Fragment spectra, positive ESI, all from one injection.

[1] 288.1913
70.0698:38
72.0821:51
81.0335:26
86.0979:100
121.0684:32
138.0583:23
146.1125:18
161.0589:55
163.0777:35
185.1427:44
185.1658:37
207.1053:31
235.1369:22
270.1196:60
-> Formula: undetermined. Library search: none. Retention time: 478 s.

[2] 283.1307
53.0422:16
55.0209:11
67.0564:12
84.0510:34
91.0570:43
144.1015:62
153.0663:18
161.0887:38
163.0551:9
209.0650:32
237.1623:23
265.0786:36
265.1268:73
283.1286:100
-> Formula: undetermined. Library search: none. Retention time: 479 s.

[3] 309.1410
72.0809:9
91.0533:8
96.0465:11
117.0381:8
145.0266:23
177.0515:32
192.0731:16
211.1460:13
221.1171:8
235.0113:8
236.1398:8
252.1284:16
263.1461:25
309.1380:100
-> By mass alone: 72.0809 C4H10N+. Formula: undetermined. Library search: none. Retention time: 479 s.

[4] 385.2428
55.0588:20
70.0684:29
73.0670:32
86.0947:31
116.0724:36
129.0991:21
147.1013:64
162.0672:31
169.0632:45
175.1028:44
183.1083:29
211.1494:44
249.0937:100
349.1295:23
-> Tentative composition C18H33N4O5+. The call may need more than this one scan. Retention time: 479 s.

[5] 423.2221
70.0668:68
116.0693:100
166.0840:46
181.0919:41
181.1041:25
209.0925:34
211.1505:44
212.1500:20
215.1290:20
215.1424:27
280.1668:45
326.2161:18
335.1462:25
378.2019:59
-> Tentative composition C20H31N4O6+. Estimated probability 0.59. Retention time: 479 s.
Candidates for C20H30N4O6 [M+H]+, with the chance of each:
  8% CC(C)C(NC(=O)C1CCCN1C(=O)C1CCC(=O)N1)C(=O)N1CCCC1C(=O)O (in silico)
  4% CC(C)C(NC(=O)C1CCCN1C(=O)C1CCCN1C(=O)C1CCC(=O)N1)C(=O)O (in silico)
  88% none of these
Annotated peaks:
  m/z 209.0925 C10H13N2O3+
  m/z 215.1424 C15H19O+
  m/z 280.1668 C14H22N3O3+
  m/z 335.1462 C16H21N3O5+•
  m/z 378.2019 C19H28N3O5+ (CH3NO lost)

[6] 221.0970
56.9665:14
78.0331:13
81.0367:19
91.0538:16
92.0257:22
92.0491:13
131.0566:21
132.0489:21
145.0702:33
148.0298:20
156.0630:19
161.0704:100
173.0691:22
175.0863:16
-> Formula: undetermined. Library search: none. Retention time: 480 s.

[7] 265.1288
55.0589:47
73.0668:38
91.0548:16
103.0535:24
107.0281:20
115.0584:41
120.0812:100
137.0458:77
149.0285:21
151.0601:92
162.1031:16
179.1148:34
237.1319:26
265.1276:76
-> By mass alone: 120.0812 C8H10N+. Formula: undetermined. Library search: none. Retention time: 480 s.

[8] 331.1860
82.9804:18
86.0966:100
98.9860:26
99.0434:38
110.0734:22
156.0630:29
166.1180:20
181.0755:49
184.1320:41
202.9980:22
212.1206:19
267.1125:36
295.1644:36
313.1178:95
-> Neutral losses: 2 H2O to 295.1644. By mass alone: 86.0966 C5H12N+. Formula: undetermined. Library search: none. Retention time: 480 s.

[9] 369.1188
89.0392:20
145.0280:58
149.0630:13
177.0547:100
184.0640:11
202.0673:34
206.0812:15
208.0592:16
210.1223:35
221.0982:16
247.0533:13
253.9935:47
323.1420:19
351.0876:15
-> [M+H]+ of C17H20O9; a weak lead is 3-O-Feruloylquinic acid, COc1cc(C=CC(=O)OC2CC(O)(C(=O)O)CC(O)C2O)ccc1O or something close to it. Retention time: 480 s.

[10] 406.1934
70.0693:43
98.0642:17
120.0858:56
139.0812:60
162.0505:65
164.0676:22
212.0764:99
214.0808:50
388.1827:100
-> Neutral losses: H2O to 388.1827. Ranked ion formulas (unconfirmed): C18H29N3NaO6+ 0.18. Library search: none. Retention time: 480 s.

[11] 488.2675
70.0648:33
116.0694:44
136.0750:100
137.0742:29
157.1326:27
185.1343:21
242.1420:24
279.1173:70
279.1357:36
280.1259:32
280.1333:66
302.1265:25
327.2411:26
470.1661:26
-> By mass alone: 70.0648 C4H8N+. Formula: undetermined. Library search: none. Retention time: 480 s.

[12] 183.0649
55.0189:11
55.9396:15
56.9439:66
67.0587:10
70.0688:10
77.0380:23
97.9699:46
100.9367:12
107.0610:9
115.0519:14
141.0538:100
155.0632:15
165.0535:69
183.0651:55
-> Likely formula C9H10O4 ([M+H]+, ion C9H11O4+). Retention time: 481 s.

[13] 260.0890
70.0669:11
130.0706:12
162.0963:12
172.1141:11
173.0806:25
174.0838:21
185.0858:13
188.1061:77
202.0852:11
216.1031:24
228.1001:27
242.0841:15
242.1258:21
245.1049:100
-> Tentative composition C12H15NNaO4+. Retention time: 482 s.

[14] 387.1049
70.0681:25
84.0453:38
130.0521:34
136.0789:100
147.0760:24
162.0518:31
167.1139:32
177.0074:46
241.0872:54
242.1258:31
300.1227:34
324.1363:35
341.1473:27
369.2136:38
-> By mass alone: 147.0760 C5H11N2O3+, 84.0453 C4H6NO+. Formula: undetermined. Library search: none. Retention time: 482 s.

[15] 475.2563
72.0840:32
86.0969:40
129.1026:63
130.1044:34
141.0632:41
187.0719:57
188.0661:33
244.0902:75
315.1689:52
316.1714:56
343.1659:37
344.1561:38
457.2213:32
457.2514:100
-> Likely formula C20H35N5O8 ([M+H]+, ion C20H36N5O8+). What was isolated is the M+1 isotope of that ion. Estimated probability 0.80. Retention time: 482 s.

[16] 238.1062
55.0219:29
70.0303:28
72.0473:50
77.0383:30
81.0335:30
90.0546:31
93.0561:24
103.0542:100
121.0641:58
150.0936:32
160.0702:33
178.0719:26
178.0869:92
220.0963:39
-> Likely formula C12H15NO4 ([M+H]+, ion C12H16NO4+). Estimated probability 0.82. Retention time: 483 s.
Annotated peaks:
  m/z 77.0383 C6H5+
  m/z 81.0335 C5H5O+
  m/z 90.0546 C3H8NO2+
  m/z 103.0542 C8H7+
  m/z 121.0641 C8H9O+
  m/z 178.0869 C10H12NO2+ (C2H4O2 lost)
  m/z 220.0963 C12H14NO3+ (H2O lost)

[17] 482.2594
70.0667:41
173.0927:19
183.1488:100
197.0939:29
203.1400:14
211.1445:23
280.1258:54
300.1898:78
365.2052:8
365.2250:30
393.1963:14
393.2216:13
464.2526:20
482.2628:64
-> Tentative composition C22H36N5O7+. Estimated probability 0.62. Retention time: 483 s.
Annotated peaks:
  m/z 173.0927 C7H13N2O3+
  m/z 183.1488 C10H19N2O+
  m/z 197.0939 C12H11N3+•
  m/z 203.1400 C9H19N2O3+
  m/z 211.1445 C11H19N2O2+
  m/z 280.1258 C8H18N5O6+
  m/z 464.2526 C22H34N5O6+ (H2O lost)
  m/z 482.2628 C22H36N5O7+ precursor

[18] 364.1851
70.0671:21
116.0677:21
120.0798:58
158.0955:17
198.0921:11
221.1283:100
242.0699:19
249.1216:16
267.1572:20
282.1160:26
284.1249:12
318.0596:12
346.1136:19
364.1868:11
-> Tentative composition C18H26N3O5+. Estimated probability 0.57. Retention time: 484 s.
Candidates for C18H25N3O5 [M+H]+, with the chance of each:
  20% Thr-Phe-Pro, CC(O)C(N)C(=O)NC(Cc1ccccc1)C(=O)N1CCCC1C(=O)O
  10% Phe-Thr-Pro, CC(O)C(NC(=O)C(N)Cc1ccccc1)C(=O)N1CCCC1C(=O)O
  70% none of these
Annotated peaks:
  m/z 120.0798 C8H10N+
  m/z 158.0955 C11H12N+
  m/z 198.0921 C13H12NO+
  m/z 221.1283 C12H17N2O2+
  m/z 267.1572 C13H21N3O3+•
  m/z 284.1249 C12H18N3O5+ (C6H8 lost)
  m/z 364.1868 C18H26N3O5+ precursor

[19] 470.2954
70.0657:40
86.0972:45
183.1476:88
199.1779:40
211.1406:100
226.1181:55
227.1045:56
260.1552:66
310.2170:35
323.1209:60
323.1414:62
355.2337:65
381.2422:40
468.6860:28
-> Tentative composition C22H40N5O6+. Estimated probability 0.59. Retention time: 484 s.
Annotated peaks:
  m/z 70.0657 C4H8N+
  m/z 86.0972 C5H12N+
  m/z 211.1406 C6H19N4O4+
  m/z 226.1181 C10H16N3O3+
  m/z 227.1045 C13H13N3O+•
  m/z 355.2337 C17H31N4O4+

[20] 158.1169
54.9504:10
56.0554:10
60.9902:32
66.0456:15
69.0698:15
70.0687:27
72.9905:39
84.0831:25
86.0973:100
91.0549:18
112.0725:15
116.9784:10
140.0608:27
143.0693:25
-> The ion is C8H16NO2+. Much of the strong signal is not assigned to this ion. Retention time: 486 s.

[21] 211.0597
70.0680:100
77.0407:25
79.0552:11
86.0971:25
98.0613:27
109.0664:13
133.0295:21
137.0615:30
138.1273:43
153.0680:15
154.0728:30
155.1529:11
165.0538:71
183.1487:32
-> Neutral losses: CH2O2 to 165.0538. By mass alone: 79.0552 C6H7+. Formula: undetermined. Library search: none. Retention time: 486 s.

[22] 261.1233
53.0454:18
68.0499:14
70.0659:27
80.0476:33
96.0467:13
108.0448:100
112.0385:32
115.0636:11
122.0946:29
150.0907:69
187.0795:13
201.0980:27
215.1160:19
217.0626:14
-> By mass alone: 70.0659 C4H8N+, 68.0499 C4H6N+. Formula: undetermined. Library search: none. Retention time: 486 s.

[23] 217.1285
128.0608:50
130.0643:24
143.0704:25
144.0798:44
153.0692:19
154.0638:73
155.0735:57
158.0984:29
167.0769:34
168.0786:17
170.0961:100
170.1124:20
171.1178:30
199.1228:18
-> Formula: undetermined. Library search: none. Retention time: 487 s.

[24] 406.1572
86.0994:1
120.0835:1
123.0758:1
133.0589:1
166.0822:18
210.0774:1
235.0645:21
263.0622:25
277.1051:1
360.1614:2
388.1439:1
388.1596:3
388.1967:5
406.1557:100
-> Tentative composition C17H25N3NaO7+. This ion alone may not settle the call. Estimated probability 0.78. Retention time: 488 s.
Annotated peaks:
  m/z 123.0758 C3H11N2O3+
  m/z 166.0822 C4H12N3O4+
  m/z 210.0774 C10H12NO4+
  m/z 235.0645 C15H9NO2+•
  m/z 263.0622 C10H12N2NaO5+
  m/z 406.1557 C17H25N3NaO7+ precursor

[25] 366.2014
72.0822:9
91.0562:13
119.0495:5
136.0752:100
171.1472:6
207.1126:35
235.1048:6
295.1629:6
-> [M+H]+ of C18H27N3O5; a weak lead is Ala-Tyr-Leu, CC(C)CC(NC(=O)C(Cc1ccc(O)cc1)NC(=O)C(C)N)C(=O)O or something close to it. Estimated probability 0.52. Retention time: 490 s.
Annotated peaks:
  m/z 119.0495 C8H7O+
  m/z 136.0752 C8H10NO+
  m/z 207.1126 C11H15N2O2+

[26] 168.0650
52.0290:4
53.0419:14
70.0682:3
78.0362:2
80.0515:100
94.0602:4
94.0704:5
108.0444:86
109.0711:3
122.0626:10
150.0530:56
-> Tentative composition C8H10NO3+. The call may need more than this one scan. Retention time: 490 s.

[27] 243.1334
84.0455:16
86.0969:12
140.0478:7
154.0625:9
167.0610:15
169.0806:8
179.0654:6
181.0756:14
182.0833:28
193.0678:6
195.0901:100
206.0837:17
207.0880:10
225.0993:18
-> Tentative composition C11H19N2O4+. Estimated probability 0.54. Retention time: 490 s.
Annotated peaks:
  m/z 84.0455 C4H6NO+
  m/z 86.0969 C5H12N+
  m/z 195.0901 C10H13NO3+•
  m/z 207.0880 C11H13NO3+•
  m/z 225.0993 C11H15NO4+•

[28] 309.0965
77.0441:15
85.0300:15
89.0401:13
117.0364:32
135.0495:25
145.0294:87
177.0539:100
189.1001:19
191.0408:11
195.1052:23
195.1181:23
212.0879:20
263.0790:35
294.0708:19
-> Likely formula C15H16O7 ([M+H]+, ion C15H17O7+). Retention time: 491 s.

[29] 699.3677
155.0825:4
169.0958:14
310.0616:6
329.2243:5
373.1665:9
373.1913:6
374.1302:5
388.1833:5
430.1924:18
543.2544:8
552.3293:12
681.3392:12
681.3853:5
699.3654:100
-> Ranked ion formulas (unconfirmed): C38H50F3N4O5+ 0.32. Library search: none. Retention time: 491 s.

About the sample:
Source given for the study: vinegar
Mass spectrometer: Agilent 5977B,  TripleTOF5600
Sample: material: commercial vinegar
Title: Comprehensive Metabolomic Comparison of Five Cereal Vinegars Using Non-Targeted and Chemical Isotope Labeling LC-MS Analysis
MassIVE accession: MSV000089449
